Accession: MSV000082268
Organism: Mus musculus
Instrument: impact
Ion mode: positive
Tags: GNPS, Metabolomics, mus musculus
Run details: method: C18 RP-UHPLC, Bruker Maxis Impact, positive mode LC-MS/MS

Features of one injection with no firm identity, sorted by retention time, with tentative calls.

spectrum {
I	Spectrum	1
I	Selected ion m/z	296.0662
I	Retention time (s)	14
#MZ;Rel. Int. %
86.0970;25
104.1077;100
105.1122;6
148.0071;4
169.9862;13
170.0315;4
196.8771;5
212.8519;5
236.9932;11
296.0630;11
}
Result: Likely Glycero-3-phosphocholine, C[N+](C)(C)CCOP(=O)([O-])OCC(O)CO (C8H20NO6P, [M+K]+). (p = 0.80).
Possible structures for C8H20NO6P [M+K]+ (probability): 0.80 Glycero-3-phosphocholine, C[N+](C)(C)CCOP(=O)([O-])OCC(O)CO | 0.20 none of these
Peaks: m/z 296.0630 C8H20KNO6P+ precursor | m/z 236.9932 C5H11KO6P+ (piece *CCOP(=O)([O-])OCC(O)CO) | m/z 104.1077 C5H14NO+ choline | m/z 86.0970 C5H12N+

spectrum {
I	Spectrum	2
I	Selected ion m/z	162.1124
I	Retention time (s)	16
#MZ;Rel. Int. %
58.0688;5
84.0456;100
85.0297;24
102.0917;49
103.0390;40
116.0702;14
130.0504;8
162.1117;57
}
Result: Composition C7H16NO3+; not identified further. A better scan would help confirm this.

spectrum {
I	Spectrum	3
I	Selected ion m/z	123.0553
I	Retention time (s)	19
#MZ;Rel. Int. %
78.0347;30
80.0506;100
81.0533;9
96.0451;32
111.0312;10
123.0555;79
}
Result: Composition C6H7N2O+; not identified further. A better scan would help confirm this.

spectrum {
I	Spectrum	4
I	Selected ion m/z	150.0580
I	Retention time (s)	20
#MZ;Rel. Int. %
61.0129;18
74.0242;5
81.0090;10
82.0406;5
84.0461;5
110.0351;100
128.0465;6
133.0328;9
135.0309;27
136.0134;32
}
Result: Best ion formula, uncertain: C5H12NO2S+. Some main peaks are unassigned, so the spectrum may be mixed.

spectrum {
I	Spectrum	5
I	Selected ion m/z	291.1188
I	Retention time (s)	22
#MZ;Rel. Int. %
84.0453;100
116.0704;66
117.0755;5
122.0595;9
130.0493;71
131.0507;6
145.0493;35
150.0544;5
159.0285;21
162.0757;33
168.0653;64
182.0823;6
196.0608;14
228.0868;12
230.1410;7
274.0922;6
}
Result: C11H19N2O7+; most likely C11H18N2O7 as [M+H]+. No structure assigned. (p = 1.00).
Possible structures for C11H18N2O7 [M+H]+ (probability): 0.21 COC(=O)CCC(NC(=O)CCC(N)C(=O)O)C(=O)O (in silico) | 0.03 COC(=O)C(N)CCC(=O)NC(CCC(=O)O)C(=O)O | 0.76 none of these
Peaks: m/z 274.0922 C11H16NO7+ (loss of NH3) | m/z 228.0868 C10H14NO5+ (loss of CH5NO2) | m/z 196.0608 C9H10NO4+ (loss of C2H9NO3) | m/z 168.0653 C8H10NO3+ (loss of C3H9NO4) | m/z 162.0757 C6H12NO4+ (loss of C5H7NO3) | m/z 159.0285 C6H7O5+ (loss of C5H12N2O2) | m/z 150.0544 C8H8NO2+ (loss of C3H11NO5) | m/z 145.0493 C6H9O4+ (loss of C5H10N2O3) | m/z 130.0493 C5H8NO3+ (loss of C6H11NO4) | m/z 122.0595 C7H8NO+ (loss of C4H11NO6) | m/z 116.0704 C5H10NO2+ (loss of C6H9NO5)

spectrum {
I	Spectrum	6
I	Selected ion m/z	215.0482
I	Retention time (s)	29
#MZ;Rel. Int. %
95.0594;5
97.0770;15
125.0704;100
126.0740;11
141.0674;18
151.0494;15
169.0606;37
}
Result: Best ion formula, uncertain: C8H11N2O3S+. (p = 0.80).
Peaks: m/z 169.0606 C7H9N2O3+ (loss of CH2S) | m/z 151.0494 C7H7N2O2+ (loss of CH4OS) | m/z 125.0704 C6H9N2O+ (loss of C2H2O2S) | m/z 95.0594 C5H7N2+ (loss of C3H4O3S)

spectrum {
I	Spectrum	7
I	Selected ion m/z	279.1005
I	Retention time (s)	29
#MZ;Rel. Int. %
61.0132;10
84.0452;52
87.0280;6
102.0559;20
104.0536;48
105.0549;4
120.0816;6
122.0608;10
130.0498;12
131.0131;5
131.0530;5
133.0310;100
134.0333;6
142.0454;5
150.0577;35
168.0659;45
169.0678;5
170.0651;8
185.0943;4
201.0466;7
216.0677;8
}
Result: Likely gamma-Glutamylmethionine, CSCCC(NC(=O)CCC(N)C(=O)O)C(=O)O (C10H18N2O5S, [M+H]+). Class: Carboxylic acids and derivatives. (p = 0.77).
Possible structures for C10H18N2O5S [M+H]+ (probability): 0.77 gamma-Glutamylmethionine, CSCCC(NC(=O)CCC(N)C(=O)O)C(=O)O | 0.23 none of these
Peaks: m/z 168.0659 C8H10NO3+ (loss of C2H9NO2S) | m/z 150.0577 C5H12NO2S+ (piece *NC(CCSC)C(=O)O) | m/z 133.0310 C5H9O2S+ (piece *C(CCSC)C(=O)O) | m/z 130.0498 C5H8NO3+ (piece *C(=O)CCC(N)C(=O)O) | m/z 122.0608 C7H8NO+ (loss of C3H11NO4S) | m/z 120.0816 C8H10N+ (loss of C2H9NO5S) | m/z 104.0536 C4H10NS+ (loss of C6H9NO5) | m/z 84.0452 C4H6NO+ (loss of C6H13NO4S)

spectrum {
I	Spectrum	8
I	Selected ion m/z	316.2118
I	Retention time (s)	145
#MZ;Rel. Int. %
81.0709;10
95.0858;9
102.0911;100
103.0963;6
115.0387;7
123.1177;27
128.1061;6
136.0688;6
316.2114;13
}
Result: Best ion formula, uncertain: C16H30NO5+. This spectrum alone may not be enough to confirm it. (p = 0.80).
Peaks: m/z 316.2114 C16H30NO5+ precursor | m/z 128.1061 C7H14NO+ (loss of C9H16O4) | m/z 123.1177 C9H15+ (loss of C7H15NO5) | m/z 115.0387 C5H7O3+ | m/z 102.0911 C5H12NO+ | m/z 95.0858 C7H11+

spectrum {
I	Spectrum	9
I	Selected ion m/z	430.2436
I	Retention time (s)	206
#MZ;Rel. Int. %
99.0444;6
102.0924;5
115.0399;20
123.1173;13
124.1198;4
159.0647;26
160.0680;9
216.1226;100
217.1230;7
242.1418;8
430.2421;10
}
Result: Likely COC(=O)CCC(=O)OCCN1C(C)(C)CC(OC(=O)CCC(=O)OC)CC1(C)C (C21H35NO8, [M+H]+). (p = 0.78).
Possible structures for C21H35NO8 [M+H]+ (probability): 0.78 COC(=O)CCC(=O)OCCN1C(C)(C)CC(OC(=O)CCC(=O)OC)CC1(C)C | 0.22 none of these
Peaks: m/z 430.2421 C21H36NO8+ precursor | m/z 216.1226 C10H18NO4+ | m/z 159.0647 C7H11O4+ (piece *CCOC(=O)CCC(=O)OC) | m/z 123.1173 C9H15+ | m/z 99.0444 C5H7O2+

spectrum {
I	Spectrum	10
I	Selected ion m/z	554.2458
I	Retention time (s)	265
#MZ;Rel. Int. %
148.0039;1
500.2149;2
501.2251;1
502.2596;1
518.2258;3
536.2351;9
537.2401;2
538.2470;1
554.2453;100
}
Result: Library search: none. No formula scored well. Neutral losses: H2O to 536.2351, 2 H2O to 518.2258, 3 H2O to 500.2149.

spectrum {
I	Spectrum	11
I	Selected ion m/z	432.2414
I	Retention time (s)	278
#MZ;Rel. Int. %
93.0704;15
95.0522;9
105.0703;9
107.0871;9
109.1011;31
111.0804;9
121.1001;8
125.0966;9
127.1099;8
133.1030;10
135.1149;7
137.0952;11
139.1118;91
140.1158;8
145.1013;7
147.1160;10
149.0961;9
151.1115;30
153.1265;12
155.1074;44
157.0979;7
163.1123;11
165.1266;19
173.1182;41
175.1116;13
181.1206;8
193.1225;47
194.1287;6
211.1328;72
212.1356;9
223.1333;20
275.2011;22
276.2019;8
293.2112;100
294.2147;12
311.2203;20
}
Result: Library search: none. No formula scored well. Low-mass fragments fit 163.1123 C11H15O+, 151.1115 C10H15O+, 149.0961 C10H13O+, 145.1013 C11H13+, 139.1118 C9H15O+, 125.0966 C8H13O+, 111.0804 C7H11O+, 109.1011 C8H13+, 105.0703 C8H9+, 93.0704 C7H9+.

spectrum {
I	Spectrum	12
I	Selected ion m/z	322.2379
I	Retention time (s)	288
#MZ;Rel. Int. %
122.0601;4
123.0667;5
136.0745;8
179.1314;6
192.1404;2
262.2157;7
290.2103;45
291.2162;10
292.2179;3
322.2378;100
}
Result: C19H32NO3+; most likely C19H31NO3 as [M+H]+. No structure assigned. A better scan would help confirm this. (p = 0.91).
Possible structures for C19H31NO3 [M+H]+ (probability): 0.09 Penicolinate D, COC(=O)c1ccc(CCCCCCCCCCC(C)O)cn1 | 0.03 CCCCCCCCC1CCC(O)c2[nH]c(C)c(OC)c(=O)c21 | 0.88 none of these
Peaks: m/z 322.2378 C19H32NO3+ precursor | m/z 290.2103 C18H28NO2+ (loss of CH4O) | m/z 262.2157 C17H28NO+ (loss of C2H4O2) | m/z 122.0601 C7H8NO+

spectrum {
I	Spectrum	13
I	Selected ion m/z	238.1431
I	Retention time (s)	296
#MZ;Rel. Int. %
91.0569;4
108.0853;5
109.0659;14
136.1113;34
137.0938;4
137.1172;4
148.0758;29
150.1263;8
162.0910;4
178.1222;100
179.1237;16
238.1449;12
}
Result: C13H20NO3+; most likely C13H19NO3 as [M+H]+. No structure assigned. (p = 0.85).
Peaks: m/z 238.1449 C13H20NO3+ precursor | m/z 178.1222 C11H16NO+ (loss of C2H4O2) | m/z 162.0910 C10H12NO+ (loss of C3H8O2) | m/z 148.0758 C9H10NO+ (loss of C4H10O2) | m/z 136.1113 C9H14N+ (loss of C4H6O3)

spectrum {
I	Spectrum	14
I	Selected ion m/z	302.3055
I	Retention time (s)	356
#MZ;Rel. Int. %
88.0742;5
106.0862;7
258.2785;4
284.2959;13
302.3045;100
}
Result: Composition C18H40NO2+; not identified further.

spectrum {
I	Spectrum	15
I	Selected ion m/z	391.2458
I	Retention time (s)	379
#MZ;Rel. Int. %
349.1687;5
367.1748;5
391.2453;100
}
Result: Composition C21H36NaO5+; not identified further. A better scan would help confirm this.

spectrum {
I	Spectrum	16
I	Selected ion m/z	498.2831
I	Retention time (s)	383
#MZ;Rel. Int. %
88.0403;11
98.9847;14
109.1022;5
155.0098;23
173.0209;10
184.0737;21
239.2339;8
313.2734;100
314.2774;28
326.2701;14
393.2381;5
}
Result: Probably LPS 16:0, C22H44NO9P, as [M+H]+. (p = 0.75).
Peaks: m/z 393.2381 C19H38O6P+ (loss of C3H7NO3) | m/z 326.2701 C19H36NO3+ (loss of C3H9O6P) | m/z 313.2734 C19H37O3+ (loss of C3H8NO6P) | m/z 184.0737 C5H15NO4P+ | m/z 173.0209 C3H10O6P+ | m/z 155.0098 C3H8O5P+ | m/z 98.9847 H4O4P+
